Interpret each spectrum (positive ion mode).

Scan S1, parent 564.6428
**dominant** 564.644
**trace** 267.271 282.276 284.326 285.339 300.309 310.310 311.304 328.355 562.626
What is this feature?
Tentative composition C39H82N+. Elutes at 558 s.

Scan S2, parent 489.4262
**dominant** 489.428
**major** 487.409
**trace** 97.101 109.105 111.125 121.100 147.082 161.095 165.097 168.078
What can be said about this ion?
Tentative composition C30H58NaO3+. This ion alone may not settle the call. Elutes at 562 s.

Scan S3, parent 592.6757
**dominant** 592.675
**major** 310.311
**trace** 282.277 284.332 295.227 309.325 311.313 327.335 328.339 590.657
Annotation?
Tentative composition C41H86N+. Elutes at 565 s.

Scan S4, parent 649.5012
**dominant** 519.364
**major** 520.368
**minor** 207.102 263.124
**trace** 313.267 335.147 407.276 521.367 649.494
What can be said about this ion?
Tentative composition C37H70NaO7+. A better scan would help confirm this. Elutes at 567 s.

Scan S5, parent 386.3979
**dominant** 282.316 [C19H40N+ (loss of C5H12O2)] 284.329 300.327 [C19H42NO+ (loss of C5H10O)]
**major** 285.334
**minor** 283.315 301.328 338.374 368.388 [C24H50NO+ (loss of H2O)]
**trace** 226.246 341.385
Best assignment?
Tentative composition C24H52NO2+. This ion alone may not settle the call. Elutes at 567 s.

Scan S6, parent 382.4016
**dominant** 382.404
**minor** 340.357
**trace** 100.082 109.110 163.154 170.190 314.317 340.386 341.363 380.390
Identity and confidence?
Tentative composition C25H52NO+. A better scan would help confirm this. Elutes at 569 s.

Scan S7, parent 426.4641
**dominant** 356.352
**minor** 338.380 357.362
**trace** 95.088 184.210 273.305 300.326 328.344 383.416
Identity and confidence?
Tentative composition C28H60NO+. A better scan would help confirm this. Much of the strong signal is not assigned to this ion. Elutes at 570 s.

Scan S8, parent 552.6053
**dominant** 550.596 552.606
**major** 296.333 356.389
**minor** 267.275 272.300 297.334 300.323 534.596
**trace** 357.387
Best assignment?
Formula candidates: C37H78NO+ (40% of fragment height). Top candidate: [M+H]+ of C37H77NO. If C37H78NO+: fragments: 356.389 C23H50NO+, 296.333 C20H42N+. Elutes at 572 s.

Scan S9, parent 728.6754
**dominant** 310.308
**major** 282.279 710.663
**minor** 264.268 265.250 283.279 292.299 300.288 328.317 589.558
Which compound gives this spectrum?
No confident match or formula. Elutes at 573 s.

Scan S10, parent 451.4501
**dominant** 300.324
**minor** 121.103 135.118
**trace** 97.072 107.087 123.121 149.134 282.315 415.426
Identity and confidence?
Tentative composition C30H59O2+. A better scan would help confirm this. Much of the strong signal is not assigned to this ion. Elutes at 574 s.

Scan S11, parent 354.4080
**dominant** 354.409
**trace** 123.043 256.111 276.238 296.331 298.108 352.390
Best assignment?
Tentative composition C24H52N+. Elutes at 578 s.

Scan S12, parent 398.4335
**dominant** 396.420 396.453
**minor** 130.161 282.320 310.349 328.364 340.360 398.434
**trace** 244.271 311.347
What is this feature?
Tentative composition C26H56NO+. A better scan would help confirm this. Elutes at 586 s.

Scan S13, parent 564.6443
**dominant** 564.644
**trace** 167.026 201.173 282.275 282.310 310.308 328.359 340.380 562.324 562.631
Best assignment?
Tentative composition C39H82N+. Elutes at 592 s.

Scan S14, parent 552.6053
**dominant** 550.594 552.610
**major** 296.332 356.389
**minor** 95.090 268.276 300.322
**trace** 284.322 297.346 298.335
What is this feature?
Tentative composition C37H78NO+. Elutes at 594 s.

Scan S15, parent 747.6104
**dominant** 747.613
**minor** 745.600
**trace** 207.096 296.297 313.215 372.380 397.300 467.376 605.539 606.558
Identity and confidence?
Tentative composition C44H84NaO7+. This ion alone may not settle the call. Elutes at 604 s.

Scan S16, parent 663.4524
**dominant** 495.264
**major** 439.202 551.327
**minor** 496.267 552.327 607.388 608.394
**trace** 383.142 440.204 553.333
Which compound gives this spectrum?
Tentative composition C42H64O4P+. This ion alone may not settle the call. Elutes at 612 s.

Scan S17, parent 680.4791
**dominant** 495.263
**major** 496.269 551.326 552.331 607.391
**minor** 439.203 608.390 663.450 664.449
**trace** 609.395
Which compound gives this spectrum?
Tentative composition C42H67NO4P+. Elutes at 616 s.

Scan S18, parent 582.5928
**dominant** 282.279 [C18H36NO+]
**minor** 281.293 283.280 299.304 300.315
**trace** 284.285 537.536 [C34H69N2O2+ (loss of C2H7N)] 580.625
What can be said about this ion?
[M+NH4]+ of C36H72N2O2; a weak lead is N-[2-(hexadecanoylamino)ethyl]octadecanamide, CCCCCCCCCCCCCCCCCC(=O)NCCNC(=O)CCCCCCCCCCCCCCC or something close to it. Elutes at 623 s.
Candidates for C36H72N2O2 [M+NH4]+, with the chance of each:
  0.70 N-[2-(hexadecanoylamino)ethyl]octadecanamide, CCCCCCCCCCCCCCCCCC(=O)NCCNC(=O)CCCCCCCCCCCCCCC
  0.30 other

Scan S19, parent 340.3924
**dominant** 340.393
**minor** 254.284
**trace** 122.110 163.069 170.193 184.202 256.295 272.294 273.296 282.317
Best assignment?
The ion is C23H50N+. A better scan would help confirm this. Elutes at 630 s.

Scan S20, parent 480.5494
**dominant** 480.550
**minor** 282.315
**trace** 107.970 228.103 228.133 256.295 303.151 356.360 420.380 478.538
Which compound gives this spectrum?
Tentative composition C33H70N+. Elutes at 641 s.

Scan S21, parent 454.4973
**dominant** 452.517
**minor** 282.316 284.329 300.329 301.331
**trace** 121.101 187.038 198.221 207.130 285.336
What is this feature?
The ion is C30H64NO+. A better scan would help confirm this. Elutes at 649 s.

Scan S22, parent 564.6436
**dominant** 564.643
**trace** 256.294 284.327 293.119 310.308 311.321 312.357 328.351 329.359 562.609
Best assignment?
Tentative composition C39H82N+. A better scan would help confirm this. Elutes at 654 s.

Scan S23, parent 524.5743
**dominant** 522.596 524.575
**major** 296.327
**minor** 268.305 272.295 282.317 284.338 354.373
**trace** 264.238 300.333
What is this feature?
Tentative composition C35H74NO+. A better scan would help confirm this. Elutes at 659 s.

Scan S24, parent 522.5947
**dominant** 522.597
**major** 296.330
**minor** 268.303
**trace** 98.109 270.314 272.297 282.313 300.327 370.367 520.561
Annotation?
Tentative composition C36H76N+. Elutes at 670 s.

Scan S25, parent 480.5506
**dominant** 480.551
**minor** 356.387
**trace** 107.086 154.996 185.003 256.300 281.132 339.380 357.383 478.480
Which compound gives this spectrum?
Tentative composition C33H70N+. A better scan would help confirm this. Elutes at 675 s.

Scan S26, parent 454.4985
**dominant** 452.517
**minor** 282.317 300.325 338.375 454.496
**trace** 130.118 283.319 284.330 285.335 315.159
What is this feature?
Tentative composition C30H64NO+. A better scan would help confirm this. Elutes at 680 s.

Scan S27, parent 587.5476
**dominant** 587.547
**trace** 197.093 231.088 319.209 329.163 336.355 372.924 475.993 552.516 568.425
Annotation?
The ion is C36H72N2NaO2+. This ion alone may not settle the call. Elutes at 687 s.

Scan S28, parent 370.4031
**dominant** 282.317 [C19H40N+ (loss of C5H12O)]
**major** 300.327 [C19H42NO+ (loss of C5H10)]
**minor** 283.322 301.332 368.425
**trace** 156.177 184.209 198.224 [C13H28N+ (loss of C11H24O)] 284.325 370.404 [precursor]
Which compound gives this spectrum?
Tentative composition C24H52NO+. A better scan would help confirm this. Elutes at 689 s.

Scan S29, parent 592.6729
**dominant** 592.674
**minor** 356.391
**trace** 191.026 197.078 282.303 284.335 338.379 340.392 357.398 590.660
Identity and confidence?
The ion is C41H86N+. A better scan would help confirm this. Elutes at 698 s.

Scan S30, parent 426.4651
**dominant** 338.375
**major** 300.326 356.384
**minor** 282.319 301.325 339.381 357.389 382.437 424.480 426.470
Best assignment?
Tentative composition C28H60NO+. A better scan would help confirm this. Much of the strong signal is not assigned to this ion. Elutes at 712 s.

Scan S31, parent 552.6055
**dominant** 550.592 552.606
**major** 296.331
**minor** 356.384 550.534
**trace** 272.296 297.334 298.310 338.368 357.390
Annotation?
Formula candidates: C37H78NO+ (50% of fragment height). Elutes at 725 s.

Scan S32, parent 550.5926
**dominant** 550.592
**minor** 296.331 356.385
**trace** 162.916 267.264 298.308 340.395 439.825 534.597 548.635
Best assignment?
Tentative composition C37H76NO+. Elutes at 728 s.

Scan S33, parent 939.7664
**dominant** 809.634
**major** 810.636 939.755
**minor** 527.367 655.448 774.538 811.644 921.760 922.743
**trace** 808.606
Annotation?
Neutral losses: NH3 to 922.743, H2O to 921.760. Elutes at 729 s.

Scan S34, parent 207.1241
**dominant** 148.088 [C8H10N3+ (loss of C2H5NO)]
**major** 165.114 [C8H13N4+ (loss of C2H2O)]
**minor** 124.089 149.090 166.107 207.128
**trace** 134.066 150.097 164.095 166.069
What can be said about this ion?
Ion C10H15N4O+, likely [M+H]+ of C10H14N4O; structure open. Elutes at 730 s.

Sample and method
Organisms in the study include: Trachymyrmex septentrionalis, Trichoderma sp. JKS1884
Instrument: maXis
Material: fungus garden
Extract: dichloromethane:methanol 2:1
Time: day 2
Treatment: untreated (dry)
Study: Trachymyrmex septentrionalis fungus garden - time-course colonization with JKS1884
